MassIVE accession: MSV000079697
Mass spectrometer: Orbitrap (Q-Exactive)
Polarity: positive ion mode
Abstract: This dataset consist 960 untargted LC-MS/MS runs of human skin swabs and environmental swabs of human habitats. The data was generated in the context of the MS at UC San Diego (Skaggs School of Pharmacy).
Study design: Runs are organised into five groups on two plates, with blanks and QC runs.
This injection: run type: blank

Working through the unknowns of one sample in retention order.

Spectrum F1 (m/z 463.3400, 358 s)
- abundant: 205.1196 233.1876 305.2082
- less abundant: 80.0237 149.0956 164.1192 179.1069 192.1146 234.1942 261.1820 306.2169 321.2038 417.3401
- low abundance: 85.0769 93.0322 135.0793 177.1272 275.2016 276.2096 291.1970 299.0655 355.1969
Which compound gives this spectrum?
Best ion formula, uncertain: C28H47O5+. A better scan would help confirm this.

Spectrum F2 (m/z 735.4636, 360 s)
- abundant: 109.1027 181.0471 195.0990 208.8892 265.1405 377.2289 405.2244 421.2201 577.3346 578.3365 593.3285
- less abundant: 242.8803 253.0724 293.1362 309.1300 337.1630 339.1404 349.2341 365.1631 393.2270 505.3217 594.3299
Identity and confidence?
Best ion formula, uncertain: C39H68NaO11+. Another ion of the same compound would help confirm this.

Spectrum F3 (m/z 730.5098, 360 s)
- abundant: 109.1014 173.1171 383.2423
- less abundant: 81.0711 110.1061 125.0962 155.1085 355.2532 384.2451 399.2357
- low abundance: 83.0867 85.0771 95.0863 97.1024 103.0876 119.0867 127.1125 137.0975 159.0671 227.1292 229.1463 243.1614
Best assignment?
Ion C39H72NO11+, likely [M+NH4]+ of C39H68O11; structure open.
Annotated peaks: 227.1292: C12H19O4+; 173.1171: C9H17O3+; 127.1125: C8H15O+; 125.0962: C8H13O+; 119.0867: C9H11+; 109.1014: C8H13+; 95.0863: C7H11+; 83.0867: C6H11+

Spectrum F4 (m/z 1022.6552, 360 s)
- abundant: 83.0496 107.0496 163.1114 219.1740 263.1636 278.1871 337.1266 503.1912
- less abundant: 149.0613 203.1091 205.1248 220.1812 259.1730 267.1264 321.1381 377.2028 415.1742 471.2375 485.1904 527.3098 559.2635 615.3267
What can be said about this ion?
Small ions: 107.0496 C7H7O+, 83.0496 C5H7O+. Formula: undetermined. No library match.

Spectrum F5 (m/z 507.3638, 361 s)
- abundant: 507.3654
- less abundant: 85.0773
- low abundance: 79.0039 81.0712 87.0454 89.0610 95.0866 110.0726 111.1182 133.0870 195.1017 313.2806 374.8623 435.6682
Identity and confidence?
Best ion formula, uncertain: C28H52NaO6+. Another ion of the same compound would help confirm this.

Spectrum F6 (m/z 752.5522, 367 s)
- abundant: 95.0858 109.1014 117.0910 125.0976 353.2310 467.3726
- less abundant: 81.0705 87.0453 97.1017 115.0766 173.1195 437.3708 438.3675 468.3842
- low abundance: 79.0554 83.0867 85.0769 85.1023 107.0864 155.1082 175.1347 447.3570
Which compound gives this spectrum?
Small ions: 117.0910 C6H13O2+, 109.1014 C8H13+, 97.1017 C7H13+, 95.0858 C7H11+, 81.0705 C6H9+. Formula: undetermined. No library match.

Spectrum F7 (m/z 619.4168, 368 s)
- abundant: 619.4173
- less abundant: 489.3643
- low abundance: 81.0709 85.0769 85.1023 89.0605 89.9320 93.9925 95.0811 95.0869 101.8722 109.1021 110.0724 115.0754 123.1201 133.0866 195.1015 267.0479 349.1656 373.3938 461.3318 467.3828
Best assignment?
Best ion formula, uncertain: C31H64KO9+. Another ion of the same compound would help confirm this.

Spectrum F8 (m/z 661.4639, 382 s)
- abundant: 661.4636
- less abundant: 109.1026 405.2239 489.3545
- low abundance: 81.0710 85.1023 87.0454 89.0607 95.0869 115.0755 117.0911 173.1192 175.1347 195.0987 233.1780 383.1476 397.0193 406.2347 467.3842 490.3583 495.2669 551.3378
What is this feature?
Best ion formula, uncertain: C37H66NaO8+.

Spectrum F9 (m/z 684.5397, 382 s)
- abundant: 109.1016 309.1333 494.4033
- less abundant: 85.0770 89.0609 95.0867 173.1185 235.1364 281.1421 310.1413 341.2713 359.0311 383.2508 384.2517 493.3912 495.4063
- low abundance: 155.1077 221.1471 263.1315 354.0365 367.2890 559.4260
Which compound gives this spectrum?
Best ion formula, uncertain: C39H74NO8+.
Annotated peaks: 495.4063: C30H55O5+; 493.3912: C30H53O5+; 384.2517: C21H36O6+•; 341.2713: C23H35NO+•; 310.1413: C16H22O6+•; 309.1333: C16H21O6+; 281.1421: C18H19NO2+•; 235.1364: C17H17N+•; 173.1185: C9H17O3+; 155.1077: C9H15O2+; 109.1016: C8H13+; 95.0867: C7H11+

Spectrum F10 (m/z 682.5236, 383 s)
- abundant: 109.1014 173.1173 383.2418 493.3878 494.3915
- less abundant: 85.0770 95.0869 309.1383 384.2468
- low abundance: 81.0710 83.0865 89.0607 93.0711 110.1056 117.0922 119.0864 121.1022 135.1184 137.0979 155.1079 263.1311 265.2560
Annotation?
Small ions: 173.1173 C9H17O3+, 109.1014 C8H13+. Formula: undetermined. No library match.

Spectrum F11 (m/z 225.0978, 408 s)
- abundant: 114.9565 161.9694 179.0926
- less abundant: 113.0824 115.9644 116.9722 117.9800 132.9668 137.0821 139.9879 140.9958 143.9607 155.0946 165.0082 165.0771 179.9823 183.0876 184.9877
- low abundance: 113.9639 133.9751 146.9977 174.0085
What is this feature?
Best ion formula, uncertain: C9H13N4O3+. The call may need more than this one scan. Much of the strong signal is not assigned to this ion.

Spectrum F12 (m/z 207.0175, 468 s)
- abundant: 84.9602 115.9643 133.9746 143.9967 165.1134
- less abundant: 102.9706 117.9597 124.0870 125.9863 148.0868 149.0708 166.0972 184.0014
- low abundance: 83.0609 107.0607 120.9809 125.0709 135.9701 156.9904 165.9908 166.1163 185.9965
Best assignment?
Small ions: 83.0609 C4H7N2+. Formula: undetermined. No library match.

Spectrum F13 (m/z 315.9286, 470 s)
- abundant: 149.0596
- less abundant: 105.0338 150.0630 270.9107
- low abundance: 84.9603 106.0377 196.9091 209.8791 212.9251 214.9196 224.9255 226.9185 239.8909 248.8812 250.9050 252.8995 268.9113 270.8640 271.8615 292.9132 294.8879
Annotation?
Reads as inorganic or metal-containing ion.

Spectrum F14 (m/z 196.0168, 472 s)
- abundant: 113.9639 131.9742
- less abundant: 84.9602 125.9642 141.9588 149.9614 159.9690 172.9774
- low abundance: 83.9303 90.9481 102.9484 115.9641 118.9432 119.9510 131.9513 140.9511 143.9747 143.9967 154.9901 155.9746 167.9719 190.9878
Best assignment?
Reads as inorganic or metal-containing ion.

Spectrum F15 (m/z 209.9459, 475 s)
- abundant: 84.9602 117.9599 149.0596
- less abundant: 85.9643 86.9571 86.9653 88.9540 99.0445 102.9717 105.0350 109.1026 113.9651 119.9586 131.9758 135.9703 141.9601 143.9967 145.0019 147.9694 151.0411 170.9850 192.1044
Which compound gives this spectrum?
Reads as inorganic or metal-containing ion. A better scan would help confirm this.
